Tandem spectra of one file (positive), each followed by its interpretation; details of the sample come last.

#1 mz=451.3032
strong (>30%): 67.0546 [C5H7+] 81.0700 [C6H9+] 95.0855 [C7H11+] 109.1013 [C8H13+] 391.3576 415.3572 451.3033 [C24H44NaO6+ (precursor)]
medium (5-30%): 57.0703 [C4H9+] 69.0701 [C5H9+] 97.1012 [C7H13+]
-> Tentative composition C24H44NaO6+. A better scan would help confirm this. Retention time: 6.3 min.

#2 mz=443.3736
strong (>30%): 90.9767 109.1013 [C8H13+] 389.3412 [C26H45O2+ loss of 3 H2O] 390.3447
medium (5-30%): 69.0701 [C5H9+] 81.0701 [C6H9+] 91.0573 95.0854 [C7H11+] 97.1012 [C7H13+] 359.0284
-> Tentative composition C26H51O5+. Retention time: 6.3 min.

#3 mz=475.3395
strong (>30%): 475.3392 [C27H48NaO5+ (precursor)]
medium (5-30%): 69.0702 [C5H9+] 81.0700 [C6H9+] 83.0856 [C6H11+] 95.0855 [C7H11+] 109.1012 [C8H13+] 123.1171 [C9H15+] 245.2265 [C18H29+] 299.2579 [C18H35O3+ loss of C9H13NaO2] 335.2191 [C18H32NaO4+ loss of C9H16O]
-> Tentative composition C27H48NaO5+. Another ion of the same compound would help confirm this. Retention time: 6.3 min.

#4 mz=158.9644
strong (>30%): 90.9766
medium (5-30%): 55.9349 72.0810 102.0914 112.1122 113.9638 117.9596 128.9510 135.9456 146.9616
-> Likely inorganic or metal-containing ion. Retention time: 6.3 min.

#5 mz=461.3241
strong (>30%): 167.0856 [C13H11+] 245.1514 [C14H22NaO2+]
medium (5-30%): 69.0702 [C5H9+] 83.0856 [C6H11+] 95.0855 [C7H11+] 97.1013 [C7H13+] 163.1114 [C11H15O+] 239.1616 [C12H24NaO3+] 281.2477 [C18H33O2+ loss of C8H13NaO3] 461.3241 [C26H46NaO5+ (precursor)]
-> Tentative composition C26H46NaO5+. Another ion of the same compound would help confirm this. Retention time: 6.4 min.

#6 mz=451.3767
strong (>30%): 67.0546 [C5H7+] 69.0702 [C5H9+] 71.0858 [C5H11+] 81.0701 [C6H9+] 91.8886 95.0856 [C7H11+] 97.1012 [C7H13+] 389.3413 [C26H45O2+ loss of C2H6O2] 391.3561 415.3572 [C28H47O2+ loss of 2 H2O]
-> Tentative composition C28H51O4+. Retention time: 6.4 min.

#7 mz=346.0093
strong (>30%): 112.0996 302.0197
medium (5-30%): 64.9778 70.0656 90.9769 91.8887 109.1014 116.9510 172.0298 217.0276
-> Likely iron adduct ion: FeC10H14N2O8+. A better scan would help confirm this. Retention time: 6.4 min.

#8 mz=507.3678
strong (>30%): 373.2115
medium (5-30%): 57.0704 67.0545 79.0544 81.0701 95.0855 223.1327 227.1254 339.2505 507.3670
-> Tentative composition C30H51O6+. The call may need more than this one scan. Much of the strong signal is not assigned to this ion. Retention time: 6.4 min.

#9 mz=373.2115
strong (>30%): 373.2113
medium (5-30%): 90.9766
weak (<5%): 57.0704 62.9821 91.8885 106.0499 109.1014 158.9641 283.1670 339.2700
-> Fragments with one fitting formula: 109.1014 C8H13+, 106.0499 C3H8NO3+, 57.0704 C4H9+. Retention time: 6.5 min.

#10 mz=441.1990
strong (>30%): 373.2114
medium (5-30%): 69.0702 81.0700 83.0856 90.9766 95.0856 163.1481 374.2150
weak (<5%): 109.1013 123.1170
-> Fragments with one fitting formula: 163.1481 C12H19+, 95.0856 C7H11+, 83.0856 C6H11+, 81.0700 C6H9+, 69.0702 C5H9+. Retention time: 6.5 min.

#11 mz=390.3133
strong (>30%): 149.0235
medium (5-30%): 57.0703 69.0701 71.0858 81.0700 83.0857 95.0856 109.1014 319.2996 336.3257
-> Fragments with one fitting formula: 109.1014 C8H13+, 95.0856 C7H11+, 83.0857 C6H11+, 81.0700 C6H9+, 71.0858 C5H11+, 69.0701 C5H9+, 57.0703 C4H9+. Retention time: 6.5 min.

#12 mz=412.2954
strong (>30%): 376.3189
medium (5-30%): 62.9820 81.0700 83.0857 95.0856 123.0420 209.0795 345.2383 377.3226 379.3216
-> Losses from the precursor: HCl to 376.3189. Fragments with one fitting formula: 95.0856 C7H11+, 83.0857 C6H11+, 81.0700 C6H9+. Retention time: 6.5 min.

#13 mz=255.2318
strong (>30%): 57.0703 [C4H9+ loss of C12H22O2] 69.0702 [C5H9+ loss of C11H22O2] 71.0858 [C5H11+ loss of C11H20O2] 81.0700 [C6H9+ loss of C10H22O2] 83.0856 [C6H11+ loss of C10H20O2] 85.1012 [C6H13+ loss of C10H18O2] 95.0855 [C7H11+ loss of C9H20O2] 149.1324 167.0857 190.0011
-> Ion formula C16H31O2+; adduct and structure open. Retention time: 6.5 min.

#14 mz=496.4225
strong (>30%): 89.0597 133.0862 283.1747 [C12H27O7+]
medium (5-30%): 81.0700 [C6H9+] 90.9766 95.0856 [C7H11+] 104.1070 177.1124 184.0738 349.2110
-> Tentative composition C26H58NO7+. Retention time: 6.5 min.
Candidates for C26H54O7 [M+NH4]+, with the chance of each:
3,6,9,12,15,18-Hexaoxadotriacontan-1-ol, CCCCCCCCCCCCCCOCCOCCOCCOCCOCCOCCO: 0.41
none of these: 0.59

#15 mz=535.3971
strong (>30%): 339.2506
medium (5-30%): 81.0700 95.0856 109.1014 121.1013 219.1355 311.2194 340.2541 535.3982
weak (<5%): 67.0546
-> Fragments with one fitting formula: 121.1013 C9H13+, 109.1014 C8H13+, 95.0856 C7H11+, 81.0700 C6H9+. Retention time: 6.5 min.

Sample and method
Sample origin: Homo sapiens
MS platform: Q Exactive
Study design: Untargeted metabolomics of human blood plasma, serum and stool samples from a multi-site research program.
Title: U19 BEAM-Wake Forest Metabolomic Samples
